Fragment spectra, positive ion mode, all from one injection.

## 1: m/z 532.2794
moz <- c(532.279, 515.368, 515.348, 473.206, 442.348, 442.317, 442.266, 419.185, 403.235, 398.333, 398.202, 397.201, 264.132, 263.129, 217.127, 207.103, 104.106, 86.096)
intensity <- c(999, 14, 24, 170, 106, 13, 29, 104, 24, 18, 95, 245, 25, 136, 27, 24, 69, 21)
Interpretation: Losses from the precursor: C3H9N to 473.206. By mass alone: 104.106 C5H14NO+, 86.096 C5H12N+. Eluted at 1.2 min.

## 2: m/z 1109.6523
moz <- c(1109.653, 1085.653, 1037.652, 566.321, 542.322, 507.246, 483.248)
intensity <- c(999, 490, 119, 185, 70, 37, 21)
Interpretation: The ion is C56H100N2NaO14P2+. This ion alone may not settle the call. Eluted at 1.2 min.

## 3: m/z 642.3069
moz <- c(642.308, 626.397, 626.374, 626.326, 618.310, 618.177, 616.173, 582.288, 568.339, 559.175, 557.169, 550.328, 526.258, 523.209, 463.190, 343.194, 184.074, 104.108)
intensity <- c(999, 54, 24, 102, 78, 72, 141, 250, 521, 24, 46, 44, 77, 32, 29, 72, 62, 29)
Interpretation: Ion formula probably C38H44NO8+. This ion alone may not settle the call. Eluted at 1.2 min.

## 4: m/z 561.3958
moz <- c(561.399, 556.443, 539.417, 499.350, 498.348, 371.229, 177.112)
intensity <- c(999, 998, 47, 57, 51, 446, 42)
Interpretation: Ion formula probably C28H58NaO9+. Eluted at 1.6 min.

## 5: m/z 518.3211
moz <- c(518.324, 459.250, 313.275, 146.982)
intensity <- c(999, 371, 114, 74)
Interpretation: A weak lead: LPC 16:0, C24H50NO7P, [M+Na]+. Eluted at 1.5 min.
Fragment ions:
  518.324 precursor
  459.250 C21H41NaO7P+ loss of C3H9N
  313.275 C19H37O3+
  146.982 C2H5NaO4P+

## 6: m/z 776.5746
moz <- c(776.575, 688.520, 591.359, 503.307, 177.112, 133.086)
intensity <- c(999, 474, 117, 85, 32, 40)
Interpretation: Ion formula probably C38H82NO14+. The call may need more than this one scan. Eluted at 1.5 min.
Ranked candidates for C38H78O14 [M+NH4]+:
  0.20 CCCCCCCCCCCCOCCOCCOCCOCCOCCOCCOCCOCCOCCOCCOCCOCCOCCO
  0.80 none of these
Fragment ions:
  776.575 precursor
  591.359 C26H55O14+
  503.307 C22H47O12+
  177.112 C8H17O4+
  133.086 C6H13O3+

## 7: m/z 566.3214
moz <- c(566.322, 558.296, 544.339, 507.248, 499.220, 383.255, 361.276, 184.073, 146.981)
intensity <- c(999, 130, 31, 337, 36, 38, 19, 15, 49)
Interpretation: Ion C28H50NNaO7P+, likely [M+Na]+ of C28H50NO7P; structure open. Likely class: Glycerophospholipids. Eluted at 1.2 min.
Fragment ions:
  566.322 precursor
  507.248 C25H41NaO7P+ loss of C3H9N
  361.276 C23H37O3+
  146.981 C2H5NaO4P+

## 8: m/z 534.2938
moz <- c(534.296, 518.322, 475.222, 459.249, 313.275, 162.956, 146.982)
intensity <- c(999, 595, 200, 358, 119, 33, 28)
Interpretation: Ion formula probably C24H50KNO7P+. Eluted at 1.5 min.
Fragment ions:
  534.296 precursor
  475.222 C21H41KO7P+ loss of C3H9N
  313.275 C19H37O3+
  162.956 C2H5KO4P+

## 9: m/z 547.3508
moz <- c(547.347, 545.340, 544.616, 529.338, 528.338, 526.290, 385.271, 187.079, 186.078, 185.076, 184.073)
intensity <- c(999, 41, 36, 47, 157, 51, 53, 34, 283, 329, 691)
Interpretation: Candidate ion formulas, none certain: C27H52N2O7P+ (85% of fragment height). Eluted at 1.2 min.

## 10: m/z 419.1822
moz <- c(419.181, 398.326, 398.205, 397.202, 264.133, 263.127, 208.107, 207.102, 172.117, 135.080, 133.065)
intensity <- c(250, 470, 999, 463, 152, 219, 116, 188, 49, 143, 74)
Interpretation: Ion formula probably C24H28NaO5+. This ion alone may not settle the call. Much of the strong signal is not assigned to this ion. Eluted at 1.2 min.

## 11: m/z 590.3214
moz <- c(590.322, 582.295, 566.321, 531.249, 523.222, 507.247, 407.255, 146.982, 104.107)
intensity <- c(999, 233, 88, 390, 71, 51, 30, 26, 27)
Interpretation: A weak lead: LPC 22:6, C30H50NO7P, [M+Na]+. Eluted at 1.2 min.
Fragment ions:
  590.322 precursor
  531.249 C27H41NaO7P+ loss of C3H9N
  146.982 C2H5NaO4P+
  104.107 C5H14NO+

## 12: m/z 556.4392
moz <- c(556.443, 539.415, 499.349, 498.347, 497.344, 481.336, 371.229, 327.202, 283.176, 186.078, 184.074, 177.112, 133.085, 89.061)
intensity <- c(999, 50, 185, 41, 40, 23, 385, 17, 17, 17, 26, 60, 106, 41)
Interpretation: [M+NH4]+ of C28H58O9; a weak lead is Octaethylene glycol monododecyl ether, CCCCCCCCCCCCOCCOCCOCCOCCOCCOCCOCCOCCO or something close to it. Likely class: Organooxygen compounds. Eluted at 1.6 min.
Ranked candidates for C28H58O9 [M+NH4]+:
  0.57 Octaethylene glycol monododecyl ether, CCCCCCCCCCCCOCCOCCOCCOCCOCCOCCOCCOCCO
  0.43 none of these
Fragment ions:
  556.443 precursor
  539.415 C28H59O9+ loss of NH3
  371.229 C16H35O9+
  327.202 C14H31O8+
  283.176 C12H27O7+
  186.078 C8H12NO4+
  177.112 C8H17O4+
  133.085 C6H13O3+
  89.061 C4H9O2+

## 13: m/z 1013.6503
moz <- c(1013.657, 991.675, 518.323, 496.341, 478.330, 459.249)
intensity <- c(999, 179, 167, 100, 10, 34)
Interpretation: Ion formula probably C48H100N2NaO14P2+. Eluted at 1.6 min.

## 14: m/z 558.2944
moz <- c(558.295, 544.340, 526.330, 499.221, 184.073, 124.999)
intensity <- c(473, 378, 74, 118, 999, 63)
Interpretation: A weak lead: LPC 18:2, C26H50NO7P, [M+K]+. Eluted at 1.2 min.
Fragment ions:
  558.295 precursor
  499.221 C23H41KO7P+ loss of C3H9N

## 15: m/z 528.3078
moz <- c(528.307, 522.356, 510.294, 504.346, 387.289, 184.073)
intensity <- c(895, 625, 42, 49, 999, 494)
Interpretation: Ion formula probably C27H47NO7P+. Eluted at 1.6 min.
Fragment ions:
  528.307 precursor
  510.294 C27H45NO6P+ loss of H2O
  387.289 C25H39O3+
  184.073 C5H15NO4P+

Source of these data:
Species: Mus musculus
Material: plasma
Time: 10 months
Treatment: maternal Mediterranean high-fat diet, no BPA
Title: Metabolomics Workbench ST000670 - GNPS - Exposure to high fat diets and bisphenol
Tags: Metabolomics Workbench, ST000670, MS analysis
